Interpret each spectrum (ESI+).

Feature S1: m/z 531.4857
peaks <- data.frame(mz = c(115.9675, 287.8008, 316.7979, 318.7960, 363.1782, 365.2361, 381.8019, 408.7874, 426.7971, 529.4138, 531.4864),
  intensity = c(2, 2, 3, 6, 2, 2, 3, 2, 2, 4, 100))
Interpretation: Ion formula C32H64N2NaO2+; adduct and structure open. Another ion of the same compound would help confirm this. RT 642 s.

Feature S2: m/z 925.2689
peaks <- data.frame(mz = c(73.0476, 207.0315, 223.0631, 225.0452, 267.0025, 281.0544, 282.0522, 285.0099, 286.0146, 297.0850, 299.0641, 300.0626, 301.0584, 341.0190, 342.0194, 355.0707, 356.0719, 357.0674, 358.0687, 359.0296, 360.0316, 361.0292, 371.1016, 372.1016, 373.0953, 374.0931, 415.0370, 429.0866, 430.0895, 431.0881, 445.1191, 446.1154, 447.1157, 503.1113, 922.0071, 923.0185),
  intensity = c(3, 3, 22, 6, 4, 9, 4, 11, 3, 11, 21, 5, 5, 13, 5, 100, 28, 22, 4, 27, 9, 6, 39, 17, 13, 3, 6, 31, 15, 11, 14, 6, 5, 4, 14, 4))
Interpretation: Likely siloxane background ion. Estimated probability 0.95. RT 655 s.

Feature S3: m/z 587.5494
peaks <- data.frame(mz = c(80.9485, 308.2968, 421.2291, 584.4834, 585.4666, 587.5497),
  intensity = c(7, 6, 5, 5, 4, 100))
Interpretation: Likely inorganic or metal-containing ion. This scan alone may not settle the call. Estimated probability 0.78. RT 666 s.

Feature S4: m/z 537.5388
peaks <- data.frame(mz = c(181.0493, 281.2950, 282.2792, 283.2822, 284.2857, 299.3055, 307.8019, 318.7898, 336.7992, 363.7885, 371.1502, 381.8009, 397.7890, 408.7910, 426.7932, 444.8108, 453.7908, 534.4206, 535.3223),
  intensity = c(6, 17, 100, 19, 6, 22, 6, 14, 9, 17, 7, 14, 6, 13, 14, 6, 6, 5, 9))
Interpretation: Ion formula C34H69N2O2+; adduct and structure open. This scan alone may not settle the call. RT 668 s.

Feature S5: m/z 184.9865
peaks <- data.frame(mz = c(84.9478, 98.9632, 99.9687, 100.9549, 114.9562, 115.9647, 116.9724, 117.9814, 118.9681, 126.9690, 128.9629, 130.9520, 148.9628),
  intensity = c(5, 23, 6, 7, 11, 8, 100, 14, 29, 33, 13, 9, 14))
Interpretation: Likely inorganic or metal-containing ion. Estimated probability 0.80. RT 670 s.

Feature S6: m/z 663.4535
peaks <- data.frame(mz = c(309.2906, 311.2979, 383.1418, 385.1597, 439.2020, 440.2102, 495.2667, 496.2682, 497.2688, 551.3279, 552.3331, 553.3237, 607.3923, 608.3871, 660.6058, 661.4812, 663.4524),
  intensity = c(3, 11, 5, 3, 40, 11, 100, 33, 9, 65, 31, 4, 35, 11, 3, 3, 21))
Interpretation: Tentative composition C42H64O4P+. Another ion of the same compound would help confirm this. RT 679 s.

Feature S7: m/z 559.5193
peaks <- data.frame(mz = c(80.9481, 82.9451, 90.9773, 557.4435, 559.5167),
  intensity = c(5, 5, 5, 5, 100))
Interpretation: Likely inorganic or metal-containing ion. Estimated probability 0.65. RT 683 s.

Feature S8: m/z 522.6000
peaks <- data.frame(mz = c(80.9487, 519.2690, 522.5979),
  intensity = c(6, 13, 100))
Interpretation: Tentative composition C36H76N+. This scan alone may not settle the call. RT 685 s.

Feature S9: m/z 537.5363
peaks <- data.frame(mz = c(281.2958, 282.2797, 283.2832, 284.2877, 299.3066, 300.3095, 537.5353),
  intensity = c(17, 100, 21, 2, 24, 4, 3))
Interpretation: Tentatively N-[2-(hexadecanoylamino)ethyl]hexadecanamide, CCCCCCCCCCCCCCCC(=O)NCCNC(=O)CCCCCCCCCCCCCCC or a related isomer (C34H68N2O2, [M+H]+). Estimated probability 0.68. RT 693 s.
Fragment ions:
- 281.2958 = C18H37N2+
- 282.2797 = C18H36NO+
- 299.3066 = C18H39N2O+
- 537.5353 = C34H69N2O2+ (precursor)
Possible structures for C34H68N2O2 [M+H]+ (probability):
- N-[2-(hexadecanoylamino)ethyl]hexadecanamide, CCCCCCCCCCCCCCCC(=O)NCCNC(=O)CCCCCCCCCCCCCCC: 0.68
- not listed: 0.32

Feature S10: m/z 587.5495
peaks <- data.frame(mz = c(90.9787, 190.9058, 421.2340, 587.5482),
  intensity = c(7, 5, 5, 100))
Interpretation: Likely inorganic or metal-containing ion. This scan alone may not settle the call. Estimated probability 0.78. RT 702 s.

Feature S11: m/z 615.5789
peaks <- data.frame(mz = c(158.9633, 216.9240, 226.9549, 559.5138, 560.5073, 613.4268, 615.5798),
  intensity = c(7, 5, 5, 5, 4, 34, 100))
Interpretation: Likely inorganic or metal-containing ion. This scan alone may not settle the call. Estimated probability 0.78. RT 717 s.

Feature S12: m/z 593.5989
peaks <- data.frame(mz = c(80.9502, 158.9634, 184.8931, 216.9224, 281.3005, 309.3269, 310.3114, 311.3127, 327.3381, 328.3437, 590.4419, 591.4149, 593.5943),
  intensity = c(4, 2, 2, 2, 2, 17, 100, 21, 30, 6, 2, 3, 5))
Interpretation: Likely CCCCCCCCCCCCCCCCCC(=O)NCCNC(=O)CCCCCCCCCCCCCCCCC or a close isomer (C38H76N2O2, [M+H]+). Estimated probability 0.75. RT 722 s.
Fragment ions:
- 309.3269 = C20H41N2+
- 310.3114 = C20H40NO+
- 327.3381 = C20H43N2O+
- 593.5943 = C38H77N2O2+ (precursor)
Possible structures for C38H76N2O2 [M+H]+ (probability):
- CCCCCCCCCCCCCCCCCC(=O)NCCNC(=O)CCCCCCCCCCCCCCCCC: 0.75
- not listed: 0.25

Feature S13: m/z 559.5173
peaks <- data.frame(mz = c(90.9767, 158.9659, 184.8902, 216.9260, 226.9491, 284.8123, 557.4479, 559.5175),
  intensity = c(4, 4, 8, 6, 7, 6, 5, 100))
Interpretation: Likely inorganic or metal-containing ion. Estimated probability 0.80. RT 724 s.

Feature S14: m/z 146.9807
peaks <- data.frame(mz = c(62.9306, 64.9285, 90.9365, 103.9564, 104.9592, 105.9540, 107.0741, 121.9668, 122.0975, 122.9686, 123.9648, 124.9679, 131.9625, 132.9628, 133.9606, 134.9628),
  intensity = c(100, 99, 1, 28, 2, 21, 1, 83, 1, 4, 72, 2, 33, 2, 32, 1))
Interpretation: Likely inorganic or metal-containing ion. Estimated probability 0.80. RT 728 s.

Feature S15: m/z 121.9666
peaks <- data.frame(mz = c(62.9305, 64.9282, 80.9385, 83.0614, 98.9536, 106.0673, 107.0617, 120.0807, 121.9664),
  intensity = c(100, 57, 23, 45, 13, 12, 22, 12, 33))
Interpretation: Likely inorganic or metal-containing ion. Estimated probability 0.80. RT 729 s.

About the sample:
Sample origin: Acinonyx jubatus
Instrument: maXis
Sample metadata: method: C18 UHPLC, maXis Q-TOF, positive mode; material: feces; extract: 50% methanol; treatment: diet transition phase 2
Study: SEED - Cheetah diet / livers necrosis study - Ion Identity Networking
Tags: cheetah, liver, diet, food, fecal
